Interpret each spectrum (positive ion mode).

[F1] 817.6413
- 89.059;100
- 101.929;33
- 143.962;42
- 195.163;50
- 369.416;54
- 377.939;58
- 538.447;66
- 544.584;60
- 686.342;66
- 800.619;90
Best ion formula, uncertain: C42H90NO13+. The selected precursor is its M+1 isotope peak. Retention 384 s. CE 35.

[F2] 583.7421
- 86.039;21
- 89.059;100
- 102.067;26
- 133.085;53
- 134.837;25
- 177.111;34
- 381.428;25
Unassigned. The spectrum may be mixed. Retention 390 s. CE 35.

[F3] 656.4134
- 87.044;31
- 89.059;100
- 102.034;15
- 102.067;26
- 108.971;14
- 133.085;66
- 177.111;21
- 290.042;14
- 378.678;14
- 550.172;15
Not annotated. Retention 448 s. CE 35.

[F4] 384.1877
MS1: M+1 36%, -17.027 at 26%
- 69.083;24
- 69.984;23
- 70.065;82 C4H8N+
- 74.018;25
- 83.890;30
- 117.090;46 C6H13O2+
- 188.102;43 C7H14N3O3+
- 197.091;43 C9H13N2O3+
- 199.943;26
- 211.107;100 C10H15N2O3+
- 236.908;23
- 245.171;24
- 285.154;56 C12H21N4O4+
- 291.701;22
- 310.141;27
- 367.268;38
C16H26N5O6+; most likely C16H25N5O6 as [M+H]+. No structure assigned. This scan alone may not settle the call. Retention 450 s. CE 35.
Possible structures for C16H25N5O6 [M+H]+ (probability): CC(NC(=O)C1CCCN1C(=O)CNC(=O)C1CC(O)CN1C=O)C(N)=O (in silico) 0.14; other 0.86

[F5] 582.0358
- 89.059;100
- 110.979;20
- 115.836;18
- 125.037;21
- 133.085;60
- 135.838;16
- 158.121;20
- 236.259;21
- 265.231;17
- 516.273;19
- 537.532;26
No annotation. The spectrum may be mixed. Retention 453 s. CE 35.

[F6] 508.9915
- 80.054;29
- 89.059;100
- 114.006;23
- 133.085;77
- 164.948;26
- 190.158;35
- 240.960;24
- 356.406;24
Unknown. The spectrum may be mixed. Retention 472 s. CE 35.

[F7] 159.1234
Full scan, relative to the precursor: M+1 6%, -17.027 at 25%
- 51.017;6
- 53.019;6
- 57.070;20 C4H9+
- 60.055;7
- 65.885;6
- 70.930;6
- 93.936;6
- 94.981;7
- 95.060;13 C5H7N2+
- 99.091;7 C5H11N2+
- 100.075;100 C5H10NO+
- 114.977;6
- 118.057;6
- 153.043;6
- 156.007;6
- 159.123;20 precursor
C6H15N4O+; most likely C6H14N4O as [M+H]+. No structure assigned. This scan alone may not settle the call. Retention 478 s. CE 35.

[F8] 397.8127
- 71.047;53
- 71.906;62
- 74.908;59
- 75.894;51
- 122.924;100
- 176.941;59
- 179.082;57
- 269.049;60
Likely inorganic or metal-containing ion. Retention 489 s. CE 35.

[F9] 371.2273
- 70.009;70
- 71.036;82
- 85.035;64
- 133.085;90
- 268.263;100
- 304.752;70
The ion is C17H31N4O5+. This scan alone may not settle the call. Much of the strong signal is not assigned to this ion. The spectrum may be mixed. Retention 496 s. CE 35.

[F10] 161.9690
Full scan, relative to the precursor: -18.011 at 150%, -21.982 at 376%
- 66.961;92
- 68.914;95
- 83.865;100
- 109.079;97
Likely inorganic or metal-containing ion. Retention 497 s. CE 35.

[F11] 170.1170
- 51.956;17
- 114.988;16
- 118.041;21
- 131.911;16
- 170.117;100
Best ion formula, uncertain: C9H16NO2+. The spectrum may be mixed. Retention 525 s. CE 35.

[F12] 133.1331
- 61.311;5
- 69.711;6
- 70.553;6
- 72.080;100 C4H10N+
- 99.408;6
- 100.652;6
- 102.327;6
- 104.818;5
The ion is C6H17N2O+. This scan alone may not settle the call. The spectrum may be mixed. Retention 528 s. CE 35.

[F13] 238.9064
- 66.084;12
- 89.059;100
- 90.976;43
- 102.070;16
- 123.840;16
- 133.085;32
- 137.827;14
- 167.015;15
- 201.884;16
Unknown. The spectrum may be mixed. Retention 556 s. CE 35.

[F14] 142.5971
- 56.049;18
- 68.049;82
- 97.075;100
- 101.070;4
Not annotated. The spectrum may be mixed. Retention 573 s. CE 35.

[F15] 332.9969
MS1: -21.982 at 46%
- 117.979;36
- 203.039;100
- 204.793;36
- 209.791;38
Likely inorganic or metal-containing ion. Retention 610 s. CE 35.

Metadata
Organism: Homo sapiens
MS platform: Obitrap ID-X Tribrid
Study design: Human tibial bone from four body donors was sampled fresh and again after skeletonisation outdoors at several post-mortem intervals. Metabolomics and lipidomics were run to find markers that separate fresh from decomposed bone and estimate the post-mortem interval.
Material: tibial bone
Method: HILIC, positive ESI, metabolomics
Time: 219 days post-mortem
Clinical group: deceased body donor
Decomposition stage: Skeletonised
Data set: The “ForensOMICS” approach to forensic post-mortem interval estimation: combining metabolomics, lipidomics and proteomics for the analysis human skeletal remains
